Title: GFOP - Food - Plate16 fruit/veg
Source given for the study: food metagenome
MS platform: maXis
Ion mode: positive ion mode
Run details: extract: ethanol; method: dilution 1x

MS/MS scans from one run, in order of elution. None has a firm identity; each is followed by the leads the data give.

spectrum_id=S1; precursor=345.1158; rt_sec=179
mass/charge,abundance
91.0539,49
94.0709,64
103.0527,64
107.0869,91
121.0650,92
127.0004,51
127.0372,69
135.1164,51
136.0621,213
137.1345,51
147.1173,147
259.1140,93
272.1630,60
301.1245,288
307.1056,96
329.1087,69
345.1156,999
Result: Losses from the precursor: CO2 to 301.1245, C3H2O3 to 259.1140. By mass alone: 147.1173 C11H15+, 135.1164 C10H15+, 121.0650 C8H9O+, 91.0539 C7H7+. Often a marker: 91.0539 (benzyl or tropylium); isomers are possible.

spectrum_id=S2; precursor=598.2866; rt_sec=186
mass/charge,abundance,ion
247.1581,36,
332.2234,114,
333.2263,29,
348.2198,28,
350.2332,318,C20H32NO4+
351.2364,71,
512.2857,66,C26H42NO9+ (loss of C3H2O3)
536.2856,35,
552.2807,65,C28H42NO10+ (loss of CH2O2)
553.2830,22,
554.2968,909,C28H44NO10+ (loss of CO2)
555.2983,329,
556.3007,62,
580.2744,22,
596.2714,71,
598.2855,999,C29H44NO12+ precursor
Result: Ion formula probably C29H44NO12+. (p = 0.59)

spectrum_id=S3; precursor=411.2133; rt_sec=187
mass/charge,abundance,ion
117.0331,26,
141.0910,29,
145.0279,284,C9H5O2+
146.0327,29,
149.0606,30,
164.1074,65,C10H14NO+
177.0547,999,C10H9O3+
178.0585,137,
181.1341,83,C10H17N2O+
248.1302,49,
357.1817,186,C20H25N2O4+ (loss of 3 H2O)
358.1825,30,
Result: Ion formula probably C20H31N2O7+. (p = 0.67)

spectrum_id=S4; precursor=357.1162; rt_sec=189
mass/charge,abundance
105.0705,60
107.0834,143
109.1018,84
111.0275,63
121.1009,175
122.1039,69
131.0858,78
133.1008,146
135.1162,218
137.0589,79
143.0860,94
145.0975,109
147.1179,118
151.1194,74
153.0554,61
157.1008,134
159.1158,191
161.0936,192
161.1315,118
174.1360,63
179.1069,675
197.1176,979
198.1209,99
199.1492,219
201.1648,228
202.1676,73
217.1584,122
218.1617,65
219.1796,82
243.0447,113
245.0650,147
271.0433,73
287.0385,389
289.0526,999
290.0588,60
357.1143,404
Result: Losses from the precursor: C5H8 to 289.0526. By mass alone: 161.1315 C12H17+, 157.1008 C12H13+, 143.0860 C11H11+, 135.1162 C10H15+, 133.1008 C10H13+, 131.0858 C10H11+, 121.1009 C9H13+.

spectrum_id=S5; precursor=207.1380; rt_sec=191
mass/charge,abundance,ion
67.0553,102,
79.0547,43,C6H7+
91.0547,165,C7H7+
93.0689,157,C7H9+
95.0522,35,
95.0853,999,C7H11+
96.0895,48,
103.0537,31,
105.0457,57,
105.0698,209,C8H9+
107.0492,33,
107.0854,161,C8H11+
109.0638,42,C7H9O+ (loss of C6H10O)
109.1002,33,
115.0549,35,
116.0612,30,
117.0706,39,
119.0854,314,C9H11+ (loss of C4H8O2)
121.0636,58,
121.1008,89,C9H13+ (loss of C4H6O2)
123.0805,302,C8H11O+ (loss of C5H8O)
123.1165,49,C9H15+ (loss of C4H4O2)
131.0857,120,C10H11+ (loss of C3H8O2)
133.1007,114,C10H13+ (loss of C3H6O2)
135.0813,47,
137.0943,34,
141.0706,37,
147.0792,63,
147.1163,66,C11H15+ (loss of C2H4O2)
149.0957,271,C10H13O+ (loss of C3H6O)
159.0797,81,C11H11O+ (loss of C2H8O)
161.1312,59,
165.1282,50,
174.1028,55,
189.1278,37,
207.1372,49,C13H19O2+ precursor
Result: C13H19O2+; most likely C13H18O2 as [M+H]+. No structure assigned. (p = 0.82).
Candidates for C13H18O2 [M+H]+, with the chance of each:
- 4-Oxo-b-ionone, CC(=O)C=CC1=C(C)C(=O)CCC1(C)C 0.06
- 3,5,5-trimethyl-4-[(E)-3-oxobut-1-enyl]cyclohex-3-en-1-one, CC(=O)C=CC1=C(C)CC(=O)CC1(C)C 0.04
- not listed 0.90

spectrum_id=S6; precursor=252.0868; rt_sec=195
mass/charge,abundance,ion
103.0540,115,C8H7+
118.0654,103,C8H8N+
120.0804,999,C8H10N+
121.0838,65,
128.0497,54,C9H6N+
146.0593,350,C9H8NO+
147.0627,29,
188.0705,88,C11H10NO2+ (loss of CH2O2 + H2O)
206.0818,59,C11H12NO3+ (loss of CH2O2)
Result: Tentatively n-carboxyacetyl-d-phenylalanine, O=C(O)CC(=O)NC(Cc1ccccc1)C(=O)O (C12H13NO5, [M+H]+). (p = 0.52).
Candidates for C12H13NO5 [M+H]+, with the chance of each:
- n-carboxyacetyl-d-phenylalanine, O=C(O)CC(=O)NC(Cc1ccccc1)C(=O)O 0.52
- not listed 0.48

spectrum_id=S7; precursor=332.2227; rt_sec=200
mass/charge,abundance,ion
85.0282,23,
85.0646,37,
109.0644,22,
109.1012,93,C8H13+
113.0591,28,
121.1009,52,C9H13+
123.1166,199,C9H15+
124.1201,20,
133.1010,23,
139.1116,96,C9H15O+
151.1108,162,C10H15O+
169.1222,999,C10H17O2+
170.1248,170,
177.0546,20,
247.1586,24,
314.2122,71,C20H28NO2+ (loss of H2O)
332.2225,213,C20H30NO3+ precursor
Result: Ion formula probably C20H30NO3+. (p = 0.79)

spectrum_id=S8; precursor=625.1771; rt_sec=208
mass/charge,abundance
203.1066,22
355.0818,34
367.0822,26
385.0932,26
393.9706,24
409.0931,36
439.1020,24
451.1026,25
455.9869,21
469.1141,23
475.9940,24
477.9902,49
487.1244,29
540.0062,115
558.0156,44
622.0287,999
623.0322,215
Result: Ion formula C28H33O16+; adduct and structure open. Some main peaks are unassigned, so the spectrum may be mixed.

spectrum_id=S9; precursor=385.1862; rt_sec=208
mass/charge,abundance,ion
85.0285,57,C4H5O2+
97.0297,39,
105.0704,52,C8H9+
109.0273,52,C6H5O2+
119.0853,53,C9H11+
121.0645,204,C8H9O+
127.0374,92,
133.0995,69,
137.0948,46,
138.0925,47,
145.0499,40,
145.1013,49,C11H13+
147.1173,87,C11H15+
149.0958,155,C10H13O+
151.0735,43,
151.1115,63,C10H15O+
157.1005,91,C12H13+
159.1161,57,C12H15+
161.0972,45,
161.1324,101,C12H17+
163.1110,72,C11H15O+
175.1122,230,C12H15O+
177.1282,61,
179.1451,40,
187.1112,246,C13H15O+
189.1272,156,C13H17O+
191.1423,44,C13H19O+
205.1227,155,C13H17O2+
207.1381,999,C13H19O2+
208.1421,87,
222.1484,80,
223.0984,82,
223.1329,982,C13H19O3+
224.1367,137,
225.1486,402,C13H21O3+
385.1846,95,C19H29O8+ precursor
Result: C19H29O8+; most likely C19H28O8 as [M+H]+. No structure assigned. (p = 0.75)

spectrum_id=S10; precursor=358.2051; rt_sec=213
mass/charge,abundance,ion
95.0843,98,
105.0696,97,C8H9+
107.0857,196,C8H11+
109.1012,95,C8H13+
111.0260,61,C6H7S+
111.0807,60,C7H11O+
117.0697,57,C9H9+
119.0852,218,C9H11+
121.1013,317,C9H13+
123.0803,57,C8H11O+
131.0848,174,C10H11+
133.1013,184,C10H13+
135.1173,71,C10H15+
143.0847,66,C11H11+
145.1006,388,C11H13+
147.1165,121,C11H15+
149.0987,57,C7H17OS+
157.1013,169,C12H13+
159.1171,460,C12H15+
161.1325,214,C12H17+
163.1118,66,C11H15O+
173.1323,173,C13H17+
175.1130,70,
175.1484,112,C13H19+
177.1263,120,C12H17O+
189.1633,64,C14H21+
199.1487,230,C15H19+
201.1638,999,C15H21+
202.1656,110,
217.1588,274,C15H21O+
219.1746,143,C15H23O+
233.1364,229,C15H21S+
235.1676,117,
267.1415,172,C15H23O2S+ (loss of C3H9NO2)
339.1660,56,
340.1907,68,
Result: Ion formula probably C18H32NO4S+. (p = 0.78)

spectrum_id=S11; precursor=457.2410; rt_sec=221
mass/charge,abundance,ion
149.0608,27,
149.0961,29,
154.0496,21,
161.0600,127,C10H9O2+
177.0556,24,
177.1270,77,C12H17O+
191.0703,127,C11H11O3+
203.0717,83,
203.1067,999,C13H15O2+
204.1087,83,
206.0585,21,
207.1390,32,
209.0824,50,
217.1592,20,
221.0803,26,
221.1174,51,C13H17O3+
228.0875,40,
235.1698,119,C15H23O2+
245.1174,129,C15H17O3+
253.1824,36,
263.1279,672,
264.1314,47,
319.0879,24,
337.0966,64,
355.1079,86,
356.1121,27,
415.1956,43,
455.2279,167,
457.2407,682,C21H38NaO9+ precursor
Result: C21H38NaO9+; most likely C21H38O9 as [M+Na]+. No structure assigned. This scan alone may not settle the call. (p = 0.88)

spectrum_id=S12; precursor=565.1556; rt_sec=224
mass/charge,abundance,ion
177.0541,69,C10H9O3+
207.0652,83,C11H11O4+
271.0603,29,
283.0589,219,C16H11O5+
284.0645,42,
295.0603,35,
313.0709,999,C17H13O6+
314.0740,198,
314.2320,33,
315.0771,29,
323.0916,31,
337.0704,213,C19H13O6+
338.0742,40,
343.0829,73,
349.0733,24,
351.0925,43,C13H19O11+
355.0838,25,
367.0818,126,C20H15O7+
368.0876,31,
379.0831,124,
380.0884,25,
382.2401,35,
397.0927,373,C21H17O8+
398.0948,85,
400.2500,50,
415.1028,467,C21H19O9+
416.1067,124,
433.1131,749,C21H21O10+
434.1165,195,
435.1185,33,
445.1126,41,C22H21O10+
524.2863,93,
562.3016,368,
563.3051,147,
565.1563,224,C26H29O14+ precursor
Result: Tentatively O=c1cc(-c2ccc(O)cc2)oc2c(C3OC(CO)C(O)C(O)C3OC3OC(CO)C(O)C3O)c(O)cc(O)c12 or a related isomer (C26H28O14, [M+H]+). Class: Flavonoids. (p = 0.52).
Candidates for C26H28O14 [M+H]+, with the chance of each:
- Isovitexin 2''-O-arabinoside, O=c1cc(-c2ccc(O)cc2)oc2cc(O)c(C3OC(CO)C(O)C(O)C3OC3OCC(O)C(O)C3O)c(O)c12 0.10
- O=c1cc(-c2ccc(O)cc2)oc2c(C3OC(CO)C(O)C(O)C3OC3OCC(O)C(O)C3O)c(O)cc(O)c12 0.06
- O=c1cc(-c2ccc(O)cc2)oc2c(C3OC(CO)C(O)C(O)C3OC3OC(CO)C(O)C3O)c(O)cc(O)c12 0.04
- not listed 0.80

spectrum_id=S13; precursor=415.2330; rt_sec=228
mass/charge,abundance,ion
85.0283,57,C4H5O2+
105.0694,46,C8H9+
107.0851,60,C8H11+
109.0649,43,C7H9O+
109.1008,87,C8H13+
111.0797,38,
119.0855,96,C9H11+
121.1010,89,C9H13+
123.0805,41,C8H11O+
123.1165,119,C9H15+
127.0388,96,C6H7O3+
133.1008,122,C10H13+
135.0804,125,C9H11O+
139.1118,64,C9H15O+
145.0496,46,C6H9O4+
145.1015,39,
147.0804,42,C10H11O+
147.1166,57,C11H15+
151.1116,128,C10H15O+
159.1167,61,C12H15+
161.0960,71,C11H13O+
161.1320,103,C12H17+
169.1222,999,C10H17O2+
170.1256,92,
173.1324,47,C13H17+
175.1481,113,C13H19+
177.1274,160,C12H17O+
189.1278,74,C13H17O+
189.1638,83,C14H21+
199.1481,60,C15H19+
217.1588,363,C15H21O+
218.1626,63,
219.1730,54,C15H23O+
235.1691,364,C15H23O2+
236.1730,72,
253.1802,50,C15H25O3+
Result: C21H35O8+; most likely C21H34O8 as [M+H]+. No structure assigned. (p = 0.83)

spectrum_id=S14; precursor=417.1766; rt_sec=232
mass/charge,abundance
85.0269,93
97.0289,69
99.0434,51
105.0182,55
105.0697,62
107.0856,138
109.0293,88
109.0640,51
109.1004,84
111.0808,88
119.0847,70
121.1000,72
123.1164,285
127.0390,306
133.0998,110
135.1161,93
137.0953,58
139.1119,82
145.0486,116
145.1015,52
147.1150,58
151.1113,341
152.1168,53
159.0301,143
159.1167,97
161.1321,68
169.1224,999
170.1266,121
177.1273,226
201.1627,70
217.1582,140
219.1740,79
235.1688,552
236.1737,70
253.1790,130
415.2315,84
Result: By mass alone: 169.1224 C10H17O2+, 161.1321 C12H17+, 159.1167 C12H15+, 151.1113 C10H15O+, 145.1015 C11H13+, 139.1119 C9H15O+, 135.1161 C10H15+, 127.0390 C6H7O3+, 123.1164 C9H15+, 119.0847 C9H11+, 111.0808 C7H11O+, 109.1004 C8H13+, 107.0856 C8H11+, 105.0697 C8H9+, 105.0182 C3H5O4+, 97.0289 C5H5O2+. Candidate ion formulas, none certain: C20H25N4O6+ (score 0.27, explains 85%).

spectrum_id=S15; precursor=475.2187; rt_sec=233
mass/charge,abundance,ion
85.0290,114,C4H5O2+
105.0690,112,C8H9+
107.0856,290,C8H11+
109.0283,139,C6H5O2+
109.1008,130,C8H13+
121.0650,193,C8H9O+
121.1001,220,C9H13+
123.0800,172,C8H11O+
125.0954,183,C8H13O+
127.0382,447,C6H7O3+
131.0859,138,C10H11+
133.1005,312,C10H13+
135.0811,189,C9H11O+
135.1177,146,
137.0962,373,C9H13O+
139.1106,117,C9H15O+
145.0499,197,C6H9O4+
147.1171,204,C11H15+
149.0956,818,C10H13O+
149.1324,276,C11H17+
151.1121,507,C10H15O+
153.0916,159,C9H13O2+
159.0281,181,C6H7O5+
161.1314,149,C12H17+
163.1483,390,C12H19+
173.1339,290,
189.1274,366,C13H17O+
191.1429,699,C13H19O+
192.1466,151,
193.1584,124,C13H21O+
207.1381,999,C13H19O2+
209.1534,884,C13H21O2+
210.1574,175,
225.1485,432,C13H21O3+
227.1632,533,C13H23O3+
228.1672,113,
Result: C22H35O11+; most likely C22H34O11 as [M+H]+. No structure assigned. (p = 0.78)
